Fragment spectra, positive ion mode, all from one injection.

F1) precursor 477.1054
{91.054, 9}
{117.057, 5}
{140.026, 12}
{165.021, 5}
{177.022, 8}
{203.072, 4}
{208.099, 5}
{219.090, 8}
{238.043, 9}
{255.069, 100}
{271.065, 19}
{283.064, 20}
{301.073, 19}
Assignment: Fragments with one fitting formula: 91.054 C7H7+. No formula scored well. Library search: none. Retention 250 s.

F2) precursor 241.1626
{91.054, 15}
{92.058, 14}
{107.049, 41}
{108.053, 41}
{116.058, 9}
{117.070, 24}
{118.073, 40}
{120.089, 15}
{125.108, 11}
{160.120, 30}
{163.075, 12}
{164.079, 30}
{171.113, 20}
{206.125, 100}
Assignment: The ion is C13H22NO3+. What was isolated is the M+1 isotope of that ion. Retention 255 s.

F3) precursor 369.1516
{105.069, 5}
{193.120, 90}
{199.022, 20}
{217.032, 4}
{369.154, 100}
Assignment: No formula scored well. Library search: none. Retention 259 s.

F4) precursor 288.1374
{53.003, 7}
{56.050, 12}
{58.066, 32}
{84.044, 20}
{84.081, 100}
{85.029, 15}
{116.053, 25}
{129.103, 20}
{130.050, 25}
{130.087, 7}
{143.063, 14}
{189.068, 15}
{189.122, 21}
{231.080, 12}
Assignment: Fragments with one fitting formula: 130.087 C6H12NO2+, 130.050 C5H8NO3+, 85.029 C4H5O2+, 84.081 C5H10N+, 84.044 C4H6NO+, 58.066 C3H8N+, 56.050 C3H6N+. No formula scored well. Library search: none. Retention 261 s.

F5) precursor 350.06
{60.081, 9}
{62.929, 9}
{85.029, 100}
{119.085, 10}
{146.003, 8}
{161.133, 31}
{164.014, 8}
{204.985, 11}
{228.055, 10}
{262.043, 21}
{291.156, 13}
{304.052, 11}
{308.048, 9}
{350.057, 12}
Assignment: Fragments with one fitting formula: 119.085 C9H11+, 85.029 C4H5O2+, 60.081 C3H10N+. No formula scored well. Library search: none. Retention 261 s.

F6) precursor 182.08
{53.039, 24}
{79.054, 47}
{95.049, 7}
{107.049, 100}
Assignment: Fragments with one fitting formula: 107.049 C7H7O+, 95.049 C6H7O+, 79.054 C6H7+, 53.039 C4H5+. No formula scored well. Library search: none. Retention 262 s.

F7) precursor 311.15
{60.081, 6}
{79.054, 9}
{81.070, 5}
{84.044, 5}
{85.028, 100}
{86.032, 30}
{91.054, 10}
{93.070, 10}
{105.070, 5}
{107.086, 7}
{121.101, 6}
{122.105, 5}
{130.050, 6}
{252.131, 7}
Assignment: Fragments with one fitting formula: 130.050 C5H8NO3+, 121.101 C9H13+, 107.086 C8H11+, 105.070 C8H9+, 93.070 C7H9+, 91.054 C7H7+, 85.028 C4H5O2+, 81.070 C6H9+, 79.054 C6H7+, 60.081 C3H10N+. No formula scored well. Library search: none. Retention 263 s.

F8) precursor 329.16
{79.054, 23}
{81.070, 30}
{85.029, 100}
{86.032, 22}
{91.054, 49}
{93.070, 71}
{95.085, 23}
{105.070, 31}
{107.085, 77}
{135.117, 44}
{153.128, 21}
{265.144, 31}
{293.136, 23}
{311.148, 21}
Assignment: Fragments with one fitting formula: 153.128 C10H17O+, 135.117 C10H15+, 107.085 C8H11+, 105.070 C8H9+, 95.085 C7H11+, 93.070 C7H9+, 91.054 C7H7+, 85.029 C4H5O2+, 81.070 C6H9+, 79.054 C6H7+. No formula scored well. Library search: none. Retention 263 s.

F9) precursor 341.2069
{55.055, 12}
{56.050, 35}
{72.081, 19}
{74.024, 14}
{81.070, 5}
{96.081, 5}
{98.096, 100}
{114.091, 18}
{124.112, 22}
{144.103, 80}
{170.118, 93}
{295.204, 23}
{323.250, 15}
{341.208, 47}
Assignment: Fragments with one fitting formula: 170.118 C9H16NO2+, 114.091 C6H12NO+, 98.096 C6H12N+, 81.070 C6H9+, 74.024 C2H4NO2+, 72.081 C4H10N+, 56.050 C3H6N+, 55.055 C4H7+. No formula scored well. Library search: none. Retention 264 s.

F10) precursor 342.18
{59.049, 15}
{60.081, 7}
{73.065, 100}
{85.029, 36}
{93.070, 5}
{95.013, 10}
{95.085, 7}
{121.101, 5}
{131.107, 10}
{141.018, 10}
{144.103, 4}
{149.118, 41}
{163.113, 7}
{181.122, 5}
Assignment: Fragments with one fitting formula: 149.118 C7H17O3+, 131.107 C7H15O2+, 95.085 C7H11+, 95.013 C5H3O2+, 85.029 C4H5O2+, 73.065 C4H9O+, 60.081 C3H10N+, 59.049 C3H7O+. No formula scored well. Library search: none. Retention 265 s.

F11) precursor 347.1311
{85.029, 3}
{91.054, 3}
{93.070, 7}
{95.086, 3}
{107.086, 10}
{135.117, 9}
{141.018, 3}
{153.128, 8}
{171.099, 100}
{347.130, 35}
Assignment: Fragments with one fitting formula: 153.128 C10H17O+, 135.117 C10H15+, 107.086 C8H11+, 93.070 C7H9+. No formula scored well. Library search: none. Retention 267 s.

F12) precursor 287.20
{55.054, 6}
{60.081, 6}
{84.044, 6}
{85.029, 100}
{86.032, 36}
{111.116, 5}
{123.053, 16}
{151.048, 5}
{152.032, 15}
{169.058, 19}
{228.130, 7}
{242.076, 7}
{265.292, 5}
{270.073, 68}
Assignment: Fragments with one fitting formula: 85.029 C4H5O2+, 84.044 C4H6NO+, 60.081 C3H10N+, 55.054 C4H7+. No formula scored well. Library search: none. Retention 268 s.

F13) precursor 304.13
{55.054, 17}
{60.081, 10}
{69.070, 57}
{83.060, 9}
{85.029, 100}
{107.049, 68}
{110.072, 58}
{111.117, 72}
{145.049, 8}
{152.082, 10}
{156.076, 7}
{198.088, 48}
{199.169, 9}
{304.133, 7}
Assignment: Fragments with one fitting formula: 152.082 C7H10N3O+, 145.049 C6H9O4+, 111.117 C8H15+, 107.049 C7H7O+, 85.029 C4H5O2+, 83.060 C4H7N2+, 69.070 C5H9+, 60.081 C3H10N+, 55.054 C4H7+. No formula scored well. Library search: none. Retention 268 s.

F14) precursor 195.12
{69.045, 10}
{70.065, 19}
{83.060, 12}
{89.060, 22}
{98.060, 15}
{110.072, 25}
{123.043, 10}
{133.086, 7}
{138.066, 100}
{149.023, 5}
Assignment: Fragments with one fitting formula: 98.060 C5H8NO+, 83.060 C4H7N2+, 70.065 C4H8N+, 69.045 C3H5N2+. No formula scored well. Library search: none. Retention 269 s.

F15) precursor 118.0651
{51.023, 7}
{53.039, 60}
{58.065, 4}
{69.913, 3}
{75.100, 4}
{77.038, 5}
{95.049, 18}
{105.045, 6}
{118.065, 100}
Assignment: Fragments with one fitting formula: 77.038 C6H5+, 53.039 C4H5+, 51.023 C4H3+. No formula scored well. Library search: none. Retention 269 s.

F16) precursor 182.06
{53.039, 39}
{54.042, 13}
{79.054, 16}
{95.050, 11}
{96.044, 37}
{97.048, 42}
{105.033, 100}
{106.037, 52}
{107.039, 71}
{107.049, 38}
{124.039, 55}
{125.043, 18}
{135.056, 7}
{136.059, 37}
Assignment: Fragments with one fitting formula: 53.039 C4H5+. No formula scored well. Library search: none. Retention 275 s.

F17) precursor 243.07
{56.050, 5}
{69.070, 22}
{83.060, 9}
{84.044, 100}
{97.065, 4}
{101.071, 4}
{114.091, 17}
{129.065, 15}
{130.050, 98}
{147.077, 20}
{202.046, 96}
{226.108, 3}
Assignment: Fragments with one fitting formula: 147.077 C5H11N2O3+, 83.060 C4H7N2+, 69.070 C5H9+. No formula scored well. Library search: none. Retention 279 s.

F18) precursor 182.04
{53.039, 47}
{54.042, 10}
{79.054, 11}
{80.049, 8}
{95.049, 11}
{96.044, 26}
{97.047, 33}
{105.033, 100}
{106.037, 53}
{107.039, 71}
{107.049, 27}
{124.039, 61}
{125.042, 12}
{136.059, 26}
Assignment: Fragments with one fitting formula: 107.049 C7H7O+, 96.044 C5H6NO+, 95.049 C6H7O+, 80.049 C5H6N+, 79.054 C6H7+, 53.039 C4H5+. No formula scored well. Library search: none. Retention 281 s.

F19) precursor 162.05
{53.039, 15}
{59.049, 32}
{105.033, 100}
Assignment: No formula scored well. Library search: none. Retention 288 s.

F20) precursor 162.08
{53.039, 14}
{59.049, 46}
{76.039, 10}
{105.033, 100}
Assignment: Fragments with one fitting formula: 53.039 C4H5+. No formula scored well. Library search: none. Retention 290 s.

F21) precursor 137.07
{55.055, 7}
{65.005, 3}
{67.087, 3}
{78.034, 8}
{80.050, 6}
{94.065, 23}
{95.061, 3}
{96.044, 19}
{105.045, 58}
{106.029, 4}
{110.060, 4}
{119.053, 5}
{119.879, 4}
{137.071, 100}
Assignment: Fragments with one fitting formula: 110.060 C6H8NO+, 105.045 C6H5N2+, 96.044 C5H6NO+, 95.061 C5H7N2+, 94.065 C6H8N+, 80.050 C5H6N+, 78.034 C5H4N+, 55.055 C4H7+. No formula scored well. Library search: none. Retention 306 s.

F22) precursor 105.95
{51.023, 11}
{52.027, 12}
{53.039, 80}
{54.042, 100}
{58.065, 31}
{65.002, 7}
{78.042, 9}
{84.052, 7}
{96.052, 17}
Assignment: No formula scored well. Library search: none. Retention 320 s.

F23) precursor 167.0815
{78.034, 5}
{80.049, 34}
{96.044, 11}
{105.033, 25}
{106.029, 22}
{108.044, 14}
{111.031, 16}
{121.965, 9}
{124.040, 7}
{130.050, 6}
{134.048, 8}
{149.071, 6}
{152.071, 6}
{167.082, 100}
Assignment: Fragments with one fitting formula: 124.040 C6H6NO2+, 108.044 C6H6NO+, 96.044 C5H6NO+, 80.049 C5H6N+, 78.034 C5H4N+. No formula scored well. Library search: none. Retention 326 s.

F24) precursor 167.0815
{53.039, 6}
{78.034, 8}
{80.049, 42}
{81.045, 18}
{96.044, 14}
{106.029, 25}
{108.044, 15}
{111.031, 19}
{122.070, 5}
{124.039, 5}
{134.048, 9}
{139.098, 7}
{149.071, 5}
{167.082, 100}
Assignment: Fragments with one fitting formula: 124.039 C6H6NO2+, 108.044 C6H6NO+, 96.044 C5H6NO+, 81.045 C4H5N2+, 80.049 C5H6N+, 78.034 C5H4N+, 53.039 C4H5+. No formula scored well. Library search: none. Retention 390 s.

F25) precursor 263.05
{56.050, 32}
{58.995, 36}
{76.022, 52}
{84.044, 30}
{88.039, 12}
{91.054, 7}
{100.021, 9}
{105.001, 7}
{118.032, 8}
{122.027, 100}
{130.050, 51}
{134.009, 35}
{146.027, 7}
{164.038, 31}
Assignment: Fragments with one fitting formula: 130.050 C5H8NO3+, 91.054 C7H7+, 88.039 C3H6NO2+, 84.044 C4H6NO+, 56.050 C3H6N+. No formula scored well. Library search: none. Retention 425 s.

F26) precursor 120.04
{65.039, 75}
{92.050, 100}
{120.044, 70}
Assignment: No formula scored well. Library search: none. Retention 439 s.

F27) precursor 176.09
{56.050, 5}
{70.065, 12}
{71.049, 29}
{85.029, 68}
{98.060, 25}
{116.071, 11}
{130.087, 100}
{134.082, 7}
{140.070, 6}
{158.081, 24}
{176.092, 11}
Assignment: Fragments with one fitting formula: 158.081 C7H12NO3+, 134.082 C5H12NO3+, 98.060 C5H8NO+, 71.049 C4H7O+. No formula scored well. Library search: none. Retention 447 s.

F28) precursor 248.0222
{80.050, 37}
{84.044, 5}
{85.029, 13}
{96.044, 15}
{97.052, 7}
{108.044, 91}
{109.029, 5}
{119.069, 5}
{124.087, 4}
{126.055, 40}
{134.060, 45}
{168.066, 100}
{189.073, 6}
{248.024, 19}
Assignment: Fragments with one fitting formula: 168.066 C8H10NO3+, 126.055 C6H8NO2+, 108.044 C6H6NO+, 96.044 C5H6NO+, 85.029 C4H5O2+, 84.044 C4H6NO+, 80.050 C5H6N+. No formula scored well. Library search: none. Retention 468 s.

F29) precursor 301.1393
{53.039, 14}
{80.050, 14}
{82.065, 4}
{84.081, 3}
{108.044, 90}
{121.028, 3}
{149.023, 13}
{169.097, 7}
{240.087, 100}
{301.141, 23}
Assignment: Fragments with one fitting formula: 169.097 C8H13N2O2+, 108.044 C6H6NO+, 80.050 C5H6N+, 53.039 C4H5+. No formula scored well. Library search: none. Retention 483 s.

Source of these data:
Organism or sample type: Homo sapiens
Mass spectrometer: Q Exactive
Study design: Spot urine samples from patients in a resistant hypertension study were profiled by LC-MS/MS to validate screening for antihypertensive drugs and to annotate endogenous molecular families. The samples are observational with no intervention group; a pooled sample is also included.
Sample: clinical group: resistant hypertension patients; material: urine; method: pHILIC, Q Exactive, positive mode MS/MS; extract: chloroform/methanol/water (1:3:1); smoking: NonSmoker
Study: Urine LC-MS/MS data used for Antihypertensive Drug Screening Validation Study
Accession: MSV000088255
